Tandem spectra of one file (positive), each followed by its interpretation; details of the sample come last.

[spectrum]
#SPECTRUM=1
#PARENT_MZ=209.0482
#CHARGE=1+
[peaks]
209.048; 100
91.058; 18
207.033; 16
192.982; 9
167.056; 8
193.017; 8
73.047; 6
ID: Reads as siloxane background ion. Retention time: 16.3 min.

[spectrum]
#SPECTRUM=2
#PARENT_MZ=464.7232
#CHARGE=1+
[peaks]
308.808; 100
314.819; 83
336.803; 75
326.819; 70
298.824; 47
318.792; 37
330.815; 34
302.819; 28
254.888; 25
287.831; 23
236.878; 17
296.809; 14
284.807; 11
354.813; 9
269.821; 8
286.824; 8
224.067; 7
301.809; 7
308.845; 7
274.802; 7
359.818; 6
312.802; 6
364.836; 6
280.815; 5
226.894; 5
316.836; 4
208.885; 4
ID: Reads as inorganic or metal-containing ion. Retention time: 16.4 min.

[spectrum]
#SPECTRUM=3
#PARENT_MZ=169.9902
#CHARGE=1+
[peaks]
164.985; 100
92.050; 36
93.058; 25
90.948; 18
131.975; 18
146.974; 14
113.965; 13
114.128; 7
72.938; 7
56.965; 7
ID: Reads as inorganic or metal-containing ion. Retention time: 16.3 min.

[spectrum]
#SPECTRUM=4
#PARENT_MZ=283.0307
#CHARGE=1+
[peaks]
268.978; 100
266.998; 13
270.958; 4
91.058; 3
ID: Reads as inorganic or metal-containing ion. Retention time: 16.3 min.

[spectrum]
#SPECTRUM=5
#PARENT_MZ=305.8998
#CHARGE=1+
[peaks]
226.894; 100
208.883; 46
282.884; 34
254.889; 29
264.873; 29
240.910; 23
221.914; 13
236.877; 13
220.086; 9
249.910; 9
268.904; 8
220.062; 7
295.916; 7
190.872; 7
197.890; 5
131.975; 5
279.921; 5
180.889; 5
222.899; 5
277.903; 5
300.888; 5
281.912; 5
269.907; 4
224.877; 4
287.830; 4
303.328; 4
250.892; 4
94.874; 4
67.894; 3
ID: Reads as inorganic or metal-containing ion. Retention time: 16.4 min.

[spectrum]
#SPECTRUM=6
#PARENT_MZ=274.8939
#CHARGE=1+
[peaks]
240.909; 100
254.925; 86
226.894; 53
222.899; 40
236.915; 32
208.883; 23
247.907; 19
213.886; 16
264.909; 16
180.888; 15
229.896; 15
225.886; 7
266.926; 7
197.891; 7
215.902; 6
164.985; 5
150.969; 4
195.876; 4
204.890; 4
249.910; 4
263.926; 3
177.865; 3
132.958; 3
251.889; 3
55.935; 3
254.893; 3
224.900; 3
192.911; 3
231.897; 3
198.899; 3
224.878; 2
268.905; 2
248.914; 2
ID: Reads as inorganic or metal-containing ion. Retention time: 16.4 min.

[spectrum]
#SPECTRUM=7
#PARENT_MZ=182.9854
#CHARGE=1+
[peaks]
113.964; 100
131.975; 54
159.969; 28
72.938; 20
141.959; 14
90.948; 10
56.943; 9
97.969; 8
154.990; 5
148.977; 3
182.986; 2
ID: Reads as inorganic or metal-containing ion. Retention time: 16.4 min.

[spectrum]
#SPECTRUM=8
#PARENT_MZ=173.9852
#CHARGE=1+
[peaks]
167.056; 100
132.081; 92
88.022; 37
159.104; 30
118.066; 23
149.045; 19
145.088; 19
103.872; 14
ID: Reads as inorganic or metal-containing ion. This scan alone may not settle the call. Retention time: 16.3 min.

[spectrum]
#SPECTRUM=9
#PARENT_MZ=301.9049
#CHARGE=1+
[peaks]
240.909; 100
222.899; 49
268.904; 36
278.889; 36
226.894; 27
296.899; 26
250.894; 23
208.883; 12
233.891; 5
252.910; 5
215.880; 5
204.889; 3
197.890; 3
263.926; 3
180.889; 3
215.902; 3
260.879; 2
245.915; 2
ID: Reads as inorganic or metal-containing ion. Retention time: 16.4 min.

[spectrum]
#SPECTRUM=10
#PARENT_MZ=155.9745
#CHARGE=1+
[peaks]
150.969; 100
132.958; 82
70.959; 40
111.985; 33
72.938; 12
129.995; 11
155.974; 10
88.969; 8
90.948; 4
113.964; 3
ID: Reads as inorganic or metal-containing ion. Retention time: 16.4 min.

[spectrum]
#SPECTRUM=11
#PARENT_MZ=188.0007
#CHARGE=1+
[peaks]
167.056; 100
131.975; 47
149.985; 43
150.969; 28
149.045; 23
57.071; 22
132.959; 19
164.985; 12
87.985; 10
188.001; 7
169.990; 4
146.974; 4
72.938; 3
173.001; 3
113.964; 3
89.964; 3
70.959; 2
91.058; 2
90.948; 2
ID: Reads as siloxane background ion. Retention time: 16.4 min.

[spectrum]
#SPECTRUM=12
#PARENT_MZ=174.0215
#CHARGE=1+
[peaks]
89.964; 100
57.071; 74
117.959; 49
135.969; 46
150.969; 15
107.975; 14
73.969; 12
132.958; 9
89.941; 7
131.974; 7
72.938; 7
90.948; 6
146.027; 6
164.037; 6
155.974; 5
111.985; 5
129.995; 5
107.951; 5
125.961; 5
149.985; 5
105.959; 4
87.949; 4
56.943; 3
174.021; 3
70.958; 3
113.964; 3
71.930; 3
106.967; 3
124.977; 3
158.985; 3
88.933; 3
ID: Reads as inorganic or metal-containing ion. Retention time: 16.4 min.

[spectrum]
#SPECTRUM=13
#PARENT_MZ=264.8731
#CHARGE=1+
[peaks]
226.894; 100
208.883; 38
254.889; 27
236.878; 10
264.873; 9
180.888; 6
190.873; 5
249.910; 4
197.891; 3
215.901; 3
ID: Reads as inorganic or metal-containing ion. Retention time: 16.4 min.

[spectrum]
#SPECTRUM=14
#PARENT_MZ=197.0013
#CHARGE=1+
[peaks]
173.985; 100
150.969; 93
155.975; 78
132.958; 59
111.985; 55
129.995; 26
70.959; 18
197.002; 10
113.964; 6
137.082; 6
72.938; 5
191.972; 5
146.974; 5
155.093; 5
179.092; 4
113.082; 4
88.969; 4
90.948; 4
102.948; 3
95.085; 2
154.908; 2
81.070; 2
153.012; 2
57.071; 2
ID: Reads as inorganic or metal-containing ion. Retention time: 16.4 min.

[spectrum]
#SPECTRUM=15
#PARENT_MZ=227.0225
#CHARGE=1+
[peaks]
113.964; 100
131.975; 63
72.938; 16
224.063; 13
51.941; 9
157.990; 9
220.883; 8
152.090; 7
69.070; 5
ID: Reads as inorganic or metal-containing ion. Retention time: 16.4 min.

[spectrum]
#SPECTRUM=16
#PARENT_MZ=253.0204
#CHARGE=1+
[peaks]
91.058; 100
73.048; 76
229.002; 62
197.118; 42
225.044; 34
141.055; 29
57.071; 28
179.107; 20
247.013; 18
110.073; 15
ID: Likely iron adduct ion: FeC7H17O4S+. Retention time: 16.4 min.

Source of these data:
Instrument: Q Exactive HF
This injection: run type: blank
Dataset: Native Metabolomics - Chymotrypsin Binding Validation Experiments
Keywords: Native Metabolomics, Protease Binder, Protein-Metabolite Interaction
